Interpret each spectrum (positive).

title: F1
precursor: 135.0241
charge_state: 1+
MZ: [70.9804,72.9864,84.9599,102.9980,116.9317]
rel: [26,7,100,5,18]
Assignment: Reads as inorganic or metal-containing ion. (p = 0.80). It comes off at 327 s.

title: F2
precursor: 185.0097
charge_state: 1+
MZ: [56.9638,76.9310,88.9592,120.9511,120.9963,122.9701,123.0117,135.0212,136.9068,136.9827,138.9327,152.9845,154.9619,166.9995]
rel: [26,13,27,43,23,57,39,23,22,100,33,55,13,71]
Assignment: Reads as inorganic or metal-containing ion. (p = 0.65). It comes off at 329 s.

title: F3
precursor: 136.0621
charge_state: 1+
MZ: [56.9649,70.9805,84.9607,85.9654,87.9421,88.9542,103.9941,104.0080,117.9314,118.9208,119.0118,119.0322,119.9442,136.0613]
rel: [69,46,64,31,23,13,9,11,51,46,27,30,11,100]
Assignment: Tentative composition C5H6N5+. Some main peaks are unassigned, so the spectrum may be mixed. It comes off at 348 s.

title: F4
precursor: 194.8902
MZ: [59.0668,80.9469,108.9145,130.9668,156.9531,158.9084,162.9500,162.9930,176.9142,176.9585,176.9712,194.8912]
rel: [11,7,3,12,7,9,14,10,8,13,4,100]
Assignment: Reads as inorganic or metal-containing ion. (p = 0.65). It comes off at 178 s.

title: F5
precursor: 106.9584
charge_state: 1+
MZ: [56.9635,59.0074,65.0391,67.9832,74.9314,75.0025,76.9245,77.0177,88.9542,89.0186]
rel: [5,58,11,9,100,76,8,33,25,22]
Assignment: Losses from the precursor: CH4O to 74.9314. It comes off at 400 s.

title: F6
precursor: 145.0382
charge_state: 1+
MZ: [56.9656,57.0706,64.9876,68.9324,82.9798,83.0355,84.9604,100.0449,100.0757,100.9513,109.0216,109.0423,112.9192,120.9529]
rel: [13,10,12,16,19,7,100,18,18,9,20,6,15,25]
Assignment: Not annotated. It comes off at 149 s.

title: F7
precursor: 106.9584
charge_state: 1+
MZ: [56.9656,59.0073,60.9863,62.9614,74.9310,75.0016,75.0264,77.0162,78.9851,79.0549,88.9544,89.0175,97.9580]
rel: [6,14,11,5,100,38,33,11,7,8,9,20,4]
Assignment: Losses from the precursor: CH4O to 74.9310. It comes off at 197 s.

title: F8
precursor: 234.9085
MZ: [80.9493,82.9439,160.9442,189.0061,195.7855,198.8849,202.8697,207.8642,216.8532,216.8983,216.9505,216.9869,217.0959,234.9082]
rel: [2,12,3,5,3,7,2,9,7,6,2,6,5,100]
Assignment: Reads as inorganic or metal-containing ion. (p = 0.65). It comes off at 180 s.

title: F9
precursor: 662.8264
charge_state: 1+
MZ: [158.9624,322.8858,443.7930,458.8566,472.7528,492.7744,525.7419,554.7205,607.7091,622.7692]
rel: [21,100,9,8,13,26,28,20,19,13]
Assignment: Reads as inorganic or metal-containing ion. (p = 0.65). It comes off at 68 s.

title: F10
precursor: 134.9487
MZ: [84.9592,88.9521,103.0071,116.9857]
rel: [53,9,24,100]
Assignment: Reads as inorganic or metal-containing ion. (p = 0.80). It comes off at 302 s.

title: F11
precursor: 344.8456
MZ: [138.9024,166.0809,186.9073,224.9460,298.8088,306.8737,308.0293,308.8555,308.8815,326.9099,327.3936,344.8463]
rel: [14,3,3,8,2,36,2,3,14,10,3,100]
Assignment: Reads as inorganic or metal-containing ion. (p = 0.65). It comes off at 91 s.

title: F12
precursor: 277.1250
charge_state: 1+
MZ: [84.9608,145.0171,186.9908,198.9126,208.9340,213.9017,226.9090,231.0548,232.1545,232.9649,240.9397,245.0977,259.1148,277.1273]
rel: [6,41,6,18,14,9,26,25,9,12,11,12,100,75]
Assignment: Losses from the precursor: H2O to 259.1148, CH4O to 245.0977. It comes off at 298 s.

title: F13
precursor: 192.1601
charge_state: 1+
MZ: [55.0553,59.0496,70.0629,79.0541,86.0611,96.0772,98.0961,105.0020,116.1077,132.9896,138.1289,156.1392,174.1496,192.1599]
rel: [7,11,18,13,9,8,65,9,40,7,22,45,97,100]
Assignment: Likely Triisopropanolamine, CC(O)CN(CC(C)O)CC(C)O (C9H21NO3, [M+H]+). Likely class: Organonitrogen compounds. (p = 0.86). It comes off at 99 s.
Chance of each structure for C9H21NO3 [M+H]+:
  Triisopropanolamine, CC(O)CN(CC(C)O)CC(C)O 0.86
  other 0.14
Fragment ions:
  59.0496 = C3H7O+ loss of C6H15NO2
  79.0541 = C6H7+ loss of C3H15NO3
  86.0611 = C4H8NO+ loss of C5H14O2
  98.0961 = C6H12N+ loss of C3H10O3
  116.1077 = C6H14NO+ loss of C3H8O2
  156.1392 = C9H18NO+ loss of 2 H2O
  174.1496 = C9H20NO2+ loss of H2O
  192.1599 = precursor

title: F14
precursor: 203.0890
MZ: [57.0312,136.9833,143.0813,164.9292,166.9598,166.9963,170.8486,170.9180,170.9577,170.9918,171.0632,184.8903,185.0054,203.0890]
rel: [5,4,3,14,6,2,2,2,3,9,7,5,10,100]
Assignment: Losses from the precursor: CH4O to 171.0632, C6H10O4 to 57.0312. It comes off at 200 s.

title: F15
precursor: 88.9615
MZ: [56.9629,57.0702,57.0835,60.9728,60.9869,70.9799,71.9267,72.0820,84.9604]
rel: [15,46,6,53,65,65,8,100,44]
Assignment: Reads as inorganic or metal-containing ion. (p = 0.80). It comes off at 63 s.

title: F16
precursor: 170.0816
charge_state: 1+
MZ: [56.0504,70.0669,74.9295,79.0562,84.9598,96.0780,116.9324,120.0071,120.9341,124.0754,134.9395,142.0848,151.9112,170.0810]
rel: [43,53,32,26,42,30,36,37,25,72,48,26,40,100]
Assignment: Composition C8H12NO3+; not identified further. Some main peaks are unassigned, so the spectrum may be mixed. It comes off at 292 s.

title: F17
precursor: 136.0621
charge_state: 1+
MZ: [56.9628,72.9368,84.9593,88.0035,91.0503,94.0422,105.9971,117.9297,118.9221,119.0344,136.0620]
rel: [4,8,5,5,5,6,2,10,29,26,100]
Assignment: Tentative composition C5H6N5+. It comes off at 129 s.

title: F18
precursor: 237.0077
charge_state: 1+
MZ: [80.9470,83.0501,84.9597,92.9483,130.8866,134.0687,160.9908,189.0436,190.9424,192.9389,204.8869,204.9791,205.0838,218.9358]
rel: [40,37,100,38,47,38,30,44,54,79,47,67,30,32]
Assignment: Reads as inorganic or metal-containing ion. (p = 0.65). It comes off at 481 s.

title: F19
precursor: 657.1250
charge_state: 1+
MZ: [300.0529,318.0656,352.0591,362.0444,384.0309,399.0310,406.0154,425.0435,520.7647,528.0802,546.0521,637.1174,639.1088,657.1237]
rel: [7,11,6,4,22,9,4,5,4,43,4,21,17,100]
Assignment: Losses from the precursor: HF to 637.1174, C5H7NO3 to 528.0802. It comes off at 173 s.

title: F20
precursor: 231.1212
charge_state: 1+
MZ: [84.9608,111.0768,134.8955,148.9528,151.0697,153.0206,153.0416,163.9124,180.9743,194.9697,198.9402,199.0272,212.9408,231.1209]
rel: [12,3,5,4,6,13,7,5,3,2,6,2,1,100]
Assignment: Composition C9H20NaO5+; not identified further. Another ion of the same compound would help confirm this. It comes off at 369 s.

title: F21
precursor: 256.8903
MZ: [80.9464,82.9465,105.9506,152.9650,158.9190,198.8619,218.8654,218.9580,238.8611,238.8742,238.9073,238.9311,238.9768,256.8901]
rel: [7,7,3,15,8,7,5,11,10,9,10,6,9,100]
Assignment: Reads as inorganic or metal-containing ion. (p = 0.65). It comes off at 136 s.

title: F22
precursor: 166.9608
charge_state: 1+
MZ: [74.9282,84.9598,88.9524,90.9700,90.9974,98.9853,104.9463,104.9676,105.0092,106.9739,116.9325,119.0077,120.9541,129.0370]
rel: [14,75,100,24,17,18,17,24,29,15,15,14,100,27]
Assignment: Reads as inorganic or metal-containing ion. (p = 0.65). It comes off at 341 s.

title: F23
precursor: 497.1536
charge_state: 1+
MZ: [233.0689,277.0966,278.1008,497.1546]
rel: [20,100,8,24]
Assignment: Ranked ion formulas (unconfirmed): C23H26N2NaO9+, score 0.12. It comes off at 337 s.

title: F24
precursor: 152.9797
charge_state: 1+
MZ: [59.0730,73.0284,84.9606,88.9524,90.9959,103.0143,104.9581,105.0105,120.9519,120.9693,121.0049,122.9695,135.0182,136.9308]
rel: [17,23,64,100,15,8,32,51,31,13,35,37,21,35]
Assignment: Reads as inorganic or metal-containing ion. (p = 0.80). It comes off at 395 s.

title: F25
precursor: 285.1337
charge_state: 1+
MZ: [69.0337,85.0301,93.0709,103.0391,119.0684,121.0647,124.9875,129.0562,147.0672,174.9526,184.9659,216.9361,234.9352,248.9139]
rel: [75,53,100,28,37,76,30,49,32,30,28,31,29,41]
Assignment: Tentative composition C14H21O6+. Some main peaks are unassigned, so the spectrum may be mixed. It comes off at 513 s.

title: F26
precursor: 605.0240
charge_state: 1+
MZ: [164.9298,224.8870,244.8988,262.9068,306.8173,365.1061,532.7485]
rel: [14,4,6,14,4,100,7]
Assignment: Reads as inorganic or metal-containing ion. (p = 0.65). It comes off at 88 s.

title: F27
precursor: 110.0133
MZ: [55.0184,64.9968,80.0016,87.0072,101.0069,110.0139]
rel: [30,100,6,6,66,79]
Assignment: Not annotated. It comes off at 114 s.

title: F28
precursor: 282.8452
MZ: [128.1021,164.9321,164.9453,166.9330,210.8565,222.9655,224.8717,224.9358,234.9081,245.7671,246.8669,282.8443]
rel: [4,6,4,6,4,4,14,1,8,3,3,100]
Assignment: Reads as inorganic or metal-containing ion. (p = 0.65). It comes off at 103 s.

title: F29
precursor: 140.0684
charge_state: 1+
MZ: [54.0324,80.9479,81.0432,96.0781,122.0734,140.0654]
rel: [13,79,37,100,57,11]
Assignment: Tentative composition C5H11NNaO2+. It comes off at 100 s.

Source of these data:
Species: Mus musculus
Mass spectrometer: 6545 Q-TOF LC/MS
Sample: health: ARDS; treatment: ARDS, engineered EVs (IL4); extract: chloroform-methanol-water (1:3:1); latitude and longitude as deposited: 40.00 N, 83.02 W; material: bronchoalveolar lavage fluid
Data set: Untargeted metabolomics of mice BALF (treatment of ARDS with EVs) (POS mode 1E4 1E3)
